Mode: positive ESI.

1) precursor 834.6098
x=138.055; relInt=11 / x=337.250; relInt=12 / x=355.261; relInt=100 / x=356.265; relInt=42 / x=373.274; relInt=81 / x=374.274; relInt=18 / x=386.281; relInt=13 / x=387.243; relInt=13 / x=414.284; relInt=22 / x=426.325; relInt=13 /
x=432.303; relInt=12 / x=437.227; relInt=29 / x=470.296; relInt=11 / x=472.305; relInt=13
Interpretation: Ion formula probably C48H84NO10+. Another ion of the same compound would help confirm this. RT = 5.0 min.
Peaks: m/z 138.055 C7H8NO2+ | m/z 337.250 C24H33O+ | m/z 355.261 C24H35O2+ | m/z 373.274 C24H37O3+ | m/z 414.284 C22H40NO6+ | m/z 470.296 C21H44NO10+ | m/z 472.305 C28H42NO5+

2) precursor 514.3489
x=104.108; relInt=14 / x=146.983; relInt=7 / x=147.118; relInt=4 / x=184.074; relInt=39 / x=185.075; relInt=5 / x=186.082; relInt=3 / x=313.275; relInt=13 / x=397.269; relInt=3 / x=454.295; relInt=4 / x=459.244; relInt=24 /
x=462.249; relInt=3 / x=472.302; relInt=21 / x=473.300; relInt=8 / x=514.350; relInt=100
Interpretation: Ion formula probably C24H53NO8P+. Another ion of the same compound would help confirm this. RT = 6.0 min.
Peaks: m/z 104.108 C5H14NO+ | m/z 146.983 C4H4O4P+ | m/z 397.269 C19H42O6P+ | m/z 454.295 C21H45NO7P+ loss of C3H8O | m/z 472.302 C21H47NO8P+ loss of C3H6 | m/z 514.350 C24H53NO8P+ precursor

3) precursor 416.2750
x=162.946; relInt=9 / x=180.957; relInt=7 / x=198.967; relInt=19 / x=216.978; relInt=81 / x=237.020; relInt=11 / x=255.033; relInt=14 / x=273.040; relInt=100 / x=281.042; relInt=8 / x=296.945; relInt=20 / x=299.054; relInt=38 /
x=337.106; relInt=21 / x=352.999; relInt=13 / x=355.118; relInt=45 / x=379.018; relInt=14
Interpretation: Composition C18H43NO7P+; not identified further. Another ion of the same compound would help confirm this. Some main peaks are unassigned, so the spectrum may be mixed. RT = 6.3 min

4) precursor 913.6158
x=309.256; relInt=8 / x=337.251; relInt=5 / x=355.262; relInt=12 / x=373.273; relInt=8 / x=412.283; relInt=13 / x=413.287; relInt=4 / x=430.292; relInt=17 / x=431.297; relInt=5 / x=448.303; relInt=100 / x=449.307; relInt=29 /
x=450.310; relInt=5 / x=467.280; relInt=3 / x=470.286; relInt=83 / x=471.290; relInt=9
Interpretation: Ion formula probably C52H85N2O11+. This scan alone may not settle the call. RT = 4.8 min.
Peaks: m/z 309.256 C23H33+ | m/z 337.251 C24H33O+ | m/z 355.262 C24H35O2+ | m/z 373.273 C24H37O3+ | m/z 412.283 C26H38NO3+ | m/z 430.292 C26H40NO4+ | m/z 448.303 C26H42NO5+
Structure candidates for C52H84N2O11 [M+H]+, most likely first: CC(CCC(=O)NCC(=O)OC1CCC2(C)C(C1)CC(O)C1C2CC(O)C2(C)C(C(C)CCC(=O)NCC(=O)O)CCC12)C1CCC2C3C(O)CC4CC(O)CCC4(C)C3CC(O)C12C, p=0.25 | CC(CCC(=O)NCC(=O)OC1CC2C(C(O)CC3CC(O)CCC32C)C2CCC(C(C)CCC(=O)C(N)C(=O)O)C12C)C1CCC2C3C(O)CC4CC(O)CCC4(C)C3CC(O)C12C, p=0.06 | none of these, p=0.69

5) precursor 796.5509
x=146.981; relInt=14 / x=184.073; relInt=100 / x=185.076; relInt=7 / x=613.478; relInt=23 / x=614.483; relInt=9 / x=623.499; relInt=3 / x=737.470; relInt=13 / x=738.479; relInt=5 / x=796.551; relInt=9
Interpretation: Ion formula probably C42H80NNaO9P+. RT = 8.0 min.
Peaks: m/z 146.981 C2H5NaO4P+ | m/z 737.470 C39H71NaO9P+ loss of C3H9N | m/z 796.551 C42H80NNaO9P+ precursor

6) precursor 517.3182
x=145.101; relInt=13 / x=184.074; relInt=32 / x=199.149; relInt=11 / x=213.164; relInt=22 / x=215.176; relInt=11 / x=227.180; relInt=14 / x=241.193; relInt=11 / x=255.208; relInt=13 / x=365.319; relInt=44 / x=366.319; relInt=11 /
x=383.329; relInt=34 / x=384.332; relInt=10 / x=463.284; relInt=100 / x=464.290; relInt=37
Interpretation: By mass alone: 145.101 C11H13+. RT = 5.5 min

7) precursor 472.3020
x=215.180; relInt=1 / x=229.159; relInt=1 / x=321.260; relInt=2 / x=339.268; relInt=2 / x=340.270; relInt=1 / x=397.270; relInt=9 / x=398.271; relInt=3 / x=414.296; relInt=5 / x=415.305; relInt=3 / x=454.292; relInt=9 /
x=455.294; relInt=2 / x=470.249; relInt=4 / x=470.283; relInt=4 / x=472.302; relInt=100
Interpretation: [M+Na]+ of C26H43NO5; best candidate, uncertain: glycodeoxycholic acid, CC(CCC(=O)NCC(=O)O)C1CCC2C3CCC4CC(O)CCC4(C)C3CC(O)C12C. RT = 5.1 min.
Peaks: m/z 215.180 C16H23+ | m/z 229.159 C16H21O+ | m/z 339.268 C24H35O+ | m/z 397.270 C24H38NaO3+ loss of C2H5NO2 | m/z 454.292 C26H41NNaO4+ loss of H2O | m/z 472.302 C26H43NNaO5+ precursor
Structure candidates for C26H43NO5 [M+Na]+, most likely first: glycodeoxycholic acid, CC(CCC(=O)NCC(=O)O)C1CCC2C3CCC4CC(O)CCC4(C)C3CC(O)C12C, p=0.59 | CC(CCC(=O)NCC(=O)O)C1CCC2C3C(O)CC4CCCCC4(C)C3CC(O)C12C (in silico), p=0.03 | none of these, p=0.38

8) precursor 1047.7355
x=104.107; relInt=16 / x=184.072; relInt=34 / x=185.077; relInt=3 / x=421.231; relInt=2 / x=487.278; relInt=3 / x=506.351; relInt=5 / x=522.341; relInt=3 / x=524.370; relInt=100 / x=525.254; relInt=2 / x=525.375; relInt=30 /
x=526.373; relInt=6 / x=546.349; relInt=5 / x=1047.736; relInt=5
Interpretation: Composition C52H109N2O14P2+; not identified further. Some main peaks are unassigned, so the spectrum may be mixed. RT = 6.5 min

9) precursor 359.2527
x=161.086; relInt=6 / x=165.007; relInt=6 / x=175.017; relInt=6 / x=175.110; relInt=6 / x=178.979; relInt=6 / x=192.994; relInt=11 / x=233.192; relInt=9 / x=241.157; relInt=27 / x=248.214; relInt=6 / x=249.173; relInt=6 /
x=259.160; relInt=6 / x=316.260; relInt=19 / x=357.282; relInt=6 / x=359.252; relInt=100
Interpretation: Unassigned. RT = 7.2 min

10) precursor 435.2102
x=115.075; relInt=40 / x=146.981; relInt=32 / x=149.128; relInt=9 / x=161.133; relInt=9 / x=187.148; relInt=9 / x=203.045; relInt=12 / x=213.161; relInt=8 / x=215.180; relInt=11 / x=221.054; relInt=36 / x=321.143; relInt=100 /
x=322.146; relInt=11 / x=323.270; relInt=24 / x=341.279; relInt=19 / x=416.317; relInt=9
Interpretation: [M+Na]+ of C18H37O8P; best candidate, uncertain: bis(2-butoxyethyl) 2-(4-oxobutoxy)ethyl phosphate, CCCCOCCOP(=O)(OCCOCCCC)OCCOCCCC=O. RT = 6.0 min.
Peaks: m/z 115.075 C6H11O2+ | m/z 146.981 C2H5NaO4P+ | m/z 161.133 C12H17+ | m/z 187.148 C14H19+ | m/z 215.180 C16H23+ | m/z 221.054 C6H15NaO5P+
Structure candidates for C18H37O8P [M+Na]+, most likely first: bis(2-butoxyethyl) 2-(4-oxobutoxy)ethyl phosphate, CCCCOCCOP(=O)(OCCOCCCC)OCCOCCCC=O, p=0.69 | none of these, p=0.31

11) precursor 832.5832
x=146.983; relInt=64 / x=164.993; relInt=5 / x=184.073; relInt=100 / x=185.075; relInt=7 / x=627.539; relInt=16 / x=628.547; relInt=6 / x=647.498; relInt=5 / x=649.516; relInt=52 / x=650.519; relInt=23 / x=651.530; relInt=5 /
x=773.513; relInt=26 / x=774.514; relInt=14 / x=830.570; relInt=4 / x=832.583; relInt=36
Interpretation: Ion formula probably C46H84NNaO8P+. Class: Glycerophospholipids. RT = 8.1 min.
Peaks: m/z 627.539 C36H77NaO4P+ | m/z 773.513 C43H75NaO8P+ loss of C3H9N | m/z 832.583 C46H84NNaO8P+ precursor

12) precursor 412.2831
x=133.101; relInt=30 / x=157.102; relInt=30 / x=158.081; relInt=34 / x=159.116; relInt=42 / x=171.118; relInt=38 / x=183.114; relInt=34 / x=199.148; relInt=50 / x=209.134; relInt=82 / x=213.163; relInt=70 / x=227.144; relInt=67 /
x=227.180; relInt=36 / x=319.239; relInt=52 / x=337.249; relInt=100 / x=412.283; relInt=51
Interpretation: Ion C26H38NO3+, likely [M+H-2H2O]+ of C26H41NO5; structure open. RT = 4.7 min.
Peaks: m/z 133.101 C10H13+ | m/z 157.102 C12H13+ | m/z 158.081 C7H12NO3+ | m/z 159.116 C12H15+ | m/z 199.148 C15H19+ | m/z 213.163 C16H21+ | m/z 227.180 C17H23+ | m/z 319.239 C24H31+ loss of C2H7NO3 | m/z 337.249 C24H33O+ loss of C2H5NO2 | m/z 412.283 C26H38NO3+ precursor

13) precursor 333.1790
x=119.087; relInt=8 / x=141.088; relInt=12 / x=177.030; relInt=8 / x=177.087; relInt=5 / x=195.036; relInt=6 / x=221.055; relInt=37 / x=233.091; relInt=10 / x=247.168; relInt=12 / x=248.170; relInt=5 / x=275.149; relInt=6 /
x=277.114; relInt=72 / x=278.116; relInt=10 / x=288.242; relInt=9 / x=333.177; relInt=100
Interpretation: Ion formula probably C14H31NaO5P+. RT = 6.0 min

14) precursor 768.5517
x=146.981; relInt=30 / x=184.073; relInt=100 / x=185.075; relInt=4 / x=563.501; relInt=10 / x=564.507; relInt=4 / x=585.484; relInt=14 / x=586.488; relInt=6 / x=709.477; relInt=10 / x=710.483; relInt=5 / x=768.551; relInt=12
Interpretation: Ion formula probably C43H79NO8P+. RT = 8.0 min.
Peaks: m/z 184.073 C5H15NO4P+ | m/z 563.501 C36H67O4+ | m/z 585.484 C38H65O4+ | m/z 709.477 C40H70O8P+ loss of C3H9N | m/z 768.551 C43H79NO8P+ precursor

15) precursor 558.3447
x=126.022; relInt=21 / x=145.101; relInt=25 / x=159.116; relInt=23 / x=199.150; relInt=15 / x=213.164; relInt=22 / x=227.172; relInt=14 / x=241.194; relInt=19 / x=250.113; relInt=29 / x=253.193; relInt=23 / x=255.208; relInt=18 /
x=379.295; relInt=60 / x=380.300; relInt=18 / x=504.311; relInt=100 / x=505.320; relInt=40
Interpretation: [M+H]+ of C29H51NO7S; a weak lead is CC(CCCC(C)C1CCC2C3C(O)CC4CC(O)CCC4(C)C3CC(O)C12C)C(=O)NCCS(=O)(=O)O or something close to it. RT = 5.0 min.
Peaks: m/z 126.022 C2H8NO3S+ | m/z 145.101 C11H13+ | m/z 159.116 C12H15+ | m/z 199.150 C12H23S+ | m/z 213.164 C16H21+ | m/z 241.194 C18H25+ | m/z 253.193 C19H25+ | m/z 255.208 C19H27+ | m/z 504.311 C29H46NO4S+ loss of 3 H2O | m/z 505.320 C26H49O7S+ loss of C3H3N
Structure candidates for C29H51NO7S [M+H]+, most likely first: CC(CCCC(C)C1CCC2C3C(O)CC4CC(O)CCC4(C)C3CC(O)C12C)C(=O)NCCS(=O)(=O)O, p=0.27 | CC(CCCC(C)C1C(O)CC2C3C(O)CC4CC(O)CCC4(C)C3CCC21C)C(=O)NCCS(=O)(=O)O (in silico), p=0.06 | CC(CCCC(C)C1CCC2C3C(O)CC4CC(O)CC(O)C4(C)C3CCC12C)C(=O)NCCS(=O)(=O)O, p=0.05 | none of these, p=0.62

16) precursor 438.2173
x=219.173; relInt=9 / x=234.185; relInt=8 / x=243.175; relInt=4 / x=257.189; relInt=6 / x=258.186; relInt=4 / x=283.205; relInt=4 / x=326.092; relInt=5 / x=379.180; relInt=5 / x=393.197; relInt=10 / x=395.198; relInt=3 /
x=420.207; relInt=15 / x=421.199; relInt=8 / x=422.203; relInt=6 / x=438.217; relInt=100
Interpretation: Precursor loses H2O to 420.207, CH3NO to 393.197. Ranked ion formulas (unconfirmed): C27H33ClNO2+ 0.74. If right, neutral C27H32ClNO2, [M+H]+. Under C27H33ClNO2+: fragment formulas: 420.207 C27H31ClNO+, 393.197 C26H30ClO+, 379.180 C25H28ClO+, 326.092 C19H17ClNO2+, 283.205 C20H27O+, 258.186 C17H24NO+, 257.189 C18H25O+, 243.175 C17H23O+, 234.185 C15H24NO+, 219.173 C15H23O+. RT = 7.3 min

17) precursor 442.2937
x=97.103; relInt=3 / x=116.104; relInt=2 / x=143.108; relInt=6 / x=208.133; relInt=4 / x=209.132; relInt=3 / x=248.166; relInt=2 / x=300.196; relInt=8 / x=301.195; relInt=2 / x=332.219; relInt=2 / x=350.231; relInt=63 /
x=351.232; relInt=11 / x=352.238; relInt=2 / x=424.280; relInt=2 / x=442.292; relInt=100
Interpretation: Ion C27H40NO4+, likely [M+H]+ of C27H39NO4; structure open. This scan alone may not settle the call. RT = 4.7 min.
Peaks: m/z 208.133 C12H18NO2+ | m/z 300.196 C19H26NO2+ | m/z 350.231 C20H32NO4+ loss of C7H8 | m/z 351.232 C24H31O2+ loss of C3H9NO2 | m/z 442.292 C27H40NO4+ precursor

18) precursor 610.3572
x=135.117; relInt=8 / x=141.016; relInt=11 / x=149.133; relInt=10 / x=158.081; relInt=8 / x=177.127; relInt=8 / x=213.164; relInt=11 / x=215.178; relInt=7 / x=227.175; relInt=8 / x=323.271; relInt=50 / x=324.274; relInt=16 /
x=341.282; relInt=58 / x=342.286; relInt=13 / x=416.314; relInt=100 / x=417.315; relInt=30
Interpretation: [M+H]+ of C32H51NO10; a weak lead is CC(CCC(=O)NCC(=O)O)C1CCC2C3CCC4CC(OC5OC(C(=O)O)C(O)C(O)C5O)CCC4(C)C3CCC12C or something close to it. Class: Steroids and steroid derivatives. RT = 5.0 min.
Peaks: m/z 135.117 C10H15+ | m/z 149.133 C11H17+ | m/z 158.081 C7H12NO3+ | m/z 177.127 C12H17O+ | m/z 213.164 C16H21+ | m/z 215.178 C16H23+ | m/z 323.271 C24H35+ | m/z 341.282 C24H37O+ | m/z 416.314 C26H42NO3+
Structure candidates for C32H51NO10 [M+H]+, most likely first: CC(CCC(=O)NCC(=O)O)C1CCC2C3CCC4CC(OC5OC(C(=O)O)C(O)C(O)C5O)CCC4(C)C3CCC12C, p=0.57 | none of these, p=0.43

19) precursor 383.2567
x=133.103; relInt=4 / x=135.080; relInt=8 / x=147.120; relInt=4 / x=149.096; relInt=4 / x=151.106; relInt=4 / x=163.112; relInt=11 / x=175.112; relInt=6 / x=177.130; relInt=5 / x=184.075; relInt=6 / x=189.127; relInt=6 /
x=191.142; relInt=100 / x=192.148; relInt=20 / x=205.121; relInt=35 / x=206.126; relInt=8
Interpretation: Ion C25H35O3+, likely [M+H]+ of C25H34O3; structure open. Class: Benzene and substituted derivatives. RT = 6.0 min.
Peaks: m/z 135.080 C9H11O+ | m/z 149.096 C10H13O+ | m/z 163.112 C11H15O+ | m/z 175.112 C12H15O+ | m/z 189.127 C13H17O+ | m/z 191.142 C13H19O+ | m/z 205.121 C13H17O2+

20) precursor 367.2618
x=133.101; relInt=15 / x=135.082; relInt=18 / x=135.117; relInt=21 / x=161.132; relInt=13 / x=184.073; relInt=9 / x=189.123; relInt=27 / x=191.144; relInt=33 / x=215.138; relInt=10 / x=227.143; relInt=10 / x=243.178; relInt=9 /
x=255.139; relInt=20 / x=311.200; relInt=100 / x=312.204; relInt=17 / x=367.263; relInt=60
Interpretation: Ion formula probably C25H35O2+. RT = 8.2 min.
Peaks: m/z 133.101 C10H13+ | m/z 135.117 C10H15+ | m/z 161.132 C12H17+ | m/z 191.144 C13H19O+ | m/z 227.143 C16H19O+ | m/z 255.139 C17H19O2+ | m/z 311.200 C21H27O2+ loss of C4H8 | m/z 367.263 C25H35O2+ precursor

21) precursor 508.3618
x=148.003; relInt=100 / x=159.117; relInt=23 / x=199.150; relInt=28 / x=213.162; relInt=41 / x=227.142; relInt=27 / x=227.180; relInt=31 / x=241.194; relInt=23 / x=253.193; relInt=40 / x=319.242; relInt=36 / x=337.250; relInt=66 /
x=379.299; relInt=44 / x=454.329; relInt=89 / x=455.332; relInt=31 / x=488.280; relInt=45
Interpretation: [M+H]+ of C29H49NO6; probably Val-CA, CC(C)C(NC(=O)CCC(C)C1CCC2C3C(O)CC4CC(O)CCC4(C)C3CC(O)C12C)C(=O)O or a near isomer. RT = 5.3 min.
Peaks: m/z 159.117 C12H15+ | m/z 213.162 C16H21+ | m/z 227.142 C16H19O+ | m/z 227.180 C17H23+ | m/z 241.194 C18H25+ | m/z 253.193 C19H25+ | m/z 379.299 C27H39O+ | m/z 454.329 C29H44NO3+ loss of 3 H2O

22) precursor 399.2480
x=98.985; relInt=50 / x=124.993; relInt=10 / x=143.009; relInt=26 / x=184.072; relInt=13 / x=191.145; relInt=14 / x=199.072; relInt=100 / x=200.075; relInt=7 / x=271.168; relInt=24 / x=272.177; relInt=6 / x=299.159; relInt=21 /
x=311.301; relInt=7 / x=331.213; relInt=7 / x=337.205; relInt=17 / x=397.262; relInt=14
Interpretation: [M+H]+ of C18H39O7P; best candidate, uncertain: Tri(butoxyethyl)phosphate, CCCCOCCOP(=O)(OCCOCCCC)OCCOCCCC. Class: Organic phosphoric acids and derivatives. RT = 7.3 min.
Peaks: m/z 98.985 H4O4P+ | m/z 143.009 C2H8O5P+ | m/z 199.072 C6H16O5P+ | m/z 271.168 C11H28O5P+ | m/z 299.159 C12H28O6P+
Structure candidates for C18H39O7P [M+H]+, most likely first: Tri(butoxyethyl)phosphate, CCCCOCCOP(=O)(OCCOCCCC)OCCOCCCC, p=0.58 | tris[1-(2-methylpropoxy)ethyl] phosphate, CC(C)COC(C)OP(=O)(OC(C)OCC(C)C)OC(C)OCC(C)C, p=0.14 | none of these, p=0.28

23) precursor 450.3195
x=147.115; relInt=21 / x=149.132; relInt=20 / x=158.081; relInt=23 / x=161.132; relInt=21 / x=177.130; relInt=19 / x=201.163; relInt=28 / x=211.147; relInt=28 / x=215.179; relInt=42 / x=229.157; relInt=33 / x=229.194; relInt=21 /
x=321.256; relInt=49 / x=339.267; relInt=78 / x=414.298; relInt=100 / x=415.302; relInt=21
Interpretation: Likely Glycoursodeoxycholic acid, CC(CCC(=O)NCC(=O)O)C1CCC2C3C(O)CC4CC(O)CCC4(C)C3CCC12C (C26H43NO5, [M+H]+). RT = 6.1 min.
Peaks: m/z 147.115 C11H15+ | m/z 149.132 C11H17+ | m/z 158.081 C7H12NO3+ | m/z 161.132 C12H17+ | m/z 201.163 C15H21+ | m/z 211.147 C16H19+ | m/z 215.179 C16H23+ | m/z 229.157 C16H21O+ | m/z 229.194 C17H25+ | m/z 321.256 C24H33+ | m/z 339.267 C24H35O+ | m/z 414.298 C26H40NO3+ loss of 2 H2O
Structure candidates for C26H43NO5 [M+H]+, most likely first: Glycoursodeoxycholic acid, CC(CCC(=O)NCC(=O)O)C1CCC2C3C(O)CC4CC(O)CCC4(C)C3CCC12C, p=0.82 | glycodeoxycholic acid, CC(CCC(=O)NCC(=O)O)C1CCC2C3CCC4CC(O)CCC4(C)C3CC(O)C12C, p=0.03 | none of these, p=0.15

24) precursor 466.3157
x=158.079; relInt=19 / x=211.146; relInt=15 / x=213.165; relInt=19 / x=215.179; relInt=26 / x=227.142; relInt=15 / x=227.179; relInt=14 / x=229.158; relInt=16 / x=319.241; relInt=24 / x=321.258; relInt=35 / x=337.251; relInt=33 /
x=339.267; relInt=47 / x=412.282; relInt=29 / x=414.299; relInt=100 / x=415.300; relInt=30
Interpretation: Composition C26H44NO6+; not identified further. RT = 5.1 min.
Peaks: m/z 158.079 C7H12NO3+ | m/z 211.146 C16H19+ | m/z 213.165 C16H21+ | m/z 215.179 C16H23+ | m/z 227.142 C16H19O+ | m/z 227.179 C17H23+ | m/z 229.158 C16H21O+ | m/z 319.241 C24H31+ | m/z 321.258 C24H33+ | m/z 337.251 C24H33O+ | m/z 339.267 C24H35O+ | m/z 412.282 C26H38NO3+ loss of 3 H2O

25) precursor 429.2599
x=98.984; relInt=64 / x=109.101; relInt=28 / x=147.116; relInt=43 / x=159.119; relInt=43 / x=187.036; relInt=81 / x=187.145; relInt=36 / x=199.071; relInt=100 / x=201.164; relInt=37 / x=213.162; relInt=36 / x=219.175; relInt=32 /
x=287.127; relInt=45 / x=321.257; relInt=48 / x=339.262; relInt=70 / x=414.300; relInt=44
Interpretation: Ion formula probably C26H37O5+. The call may need more than this one scan. Some main peaks are unassigned, so the spectrum may be mixed. RT = 5.8 min

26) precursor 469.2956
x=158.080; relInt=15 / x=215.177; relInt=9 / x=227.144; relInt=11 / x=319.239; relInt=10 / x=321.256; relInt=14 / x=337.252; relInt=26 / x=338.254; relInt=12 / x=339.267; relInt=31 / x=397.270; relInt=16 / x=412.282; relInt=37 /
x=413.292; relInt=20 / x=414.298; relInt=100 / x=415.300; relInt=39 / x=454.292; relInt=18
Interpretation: Precursor loses C5H8O4 to 337.252. RT = 5.2 min

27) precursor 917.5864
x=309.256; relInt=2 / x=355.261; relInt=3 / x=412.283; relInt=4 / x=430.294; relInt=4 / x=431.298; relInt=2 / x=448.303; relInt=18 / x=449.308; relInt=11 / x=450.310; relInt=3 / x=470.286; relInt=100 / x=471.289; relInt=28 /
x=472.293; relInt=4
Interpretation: Ion formula probably C52H82N2NaO10+. RT = 4.8 min.
Peaks: m/z 449.308 C23H45O8+

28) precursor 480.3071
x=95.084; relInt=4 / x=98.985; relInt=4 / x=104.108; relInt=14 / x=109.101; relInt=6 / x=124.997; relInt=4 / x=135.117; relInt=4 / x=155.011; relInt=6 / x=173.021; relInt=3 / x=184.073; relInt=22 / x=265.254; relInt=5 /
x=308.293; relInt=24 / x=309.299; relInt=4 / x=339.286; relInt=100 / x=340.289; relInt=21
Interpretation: Composition C23H47NO7P+; not identified further. This scan alone may not settle the call. RT = 6.0 min.
Peaks: m/z 95.084 C7H11+ | m/z 104.108 C5H14NO+ | m/z 109.101 C8H13+ | m/z 135.117 C10H15+ | m/z 184.073 C5H15NO4P+ | m/z 265.254 C18H33O+ | m/z 308.293 C20H38NO+ | m/z 339.286 C21H39O3+

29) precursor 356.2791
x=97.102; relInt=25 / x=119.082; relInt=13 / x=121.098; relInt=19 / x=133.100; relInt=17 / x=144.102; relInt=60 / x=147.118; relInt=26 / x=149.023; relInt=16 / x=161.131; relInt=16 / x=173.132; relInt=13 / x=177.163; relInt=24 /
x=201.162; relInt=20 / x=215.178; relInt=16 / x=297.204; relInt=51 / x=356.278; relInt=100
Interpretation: Ion formula probably C20H38NO4+. RT = 5.1 min.
Peaks: m/z 97.102 C7H13+ | m/z 133.100 C10H13+ | m/z 144.102 C7H14NO2+ | m/z 161.131 C12H17+ | m/z 173.132 C13H17+ | m/z 177.163 C13H21+ | m/z 297.204 C17H29O4+ loss of C3H9N | m/z 356.278 C20H38NO4+ precursor

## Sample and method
Source given for the study: animalia
MS platform: maXis
Preparation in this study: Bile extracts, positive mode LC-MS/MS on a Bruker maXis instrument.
Method: positive mode LC-MS/MS, maXis
Material: bile
Title: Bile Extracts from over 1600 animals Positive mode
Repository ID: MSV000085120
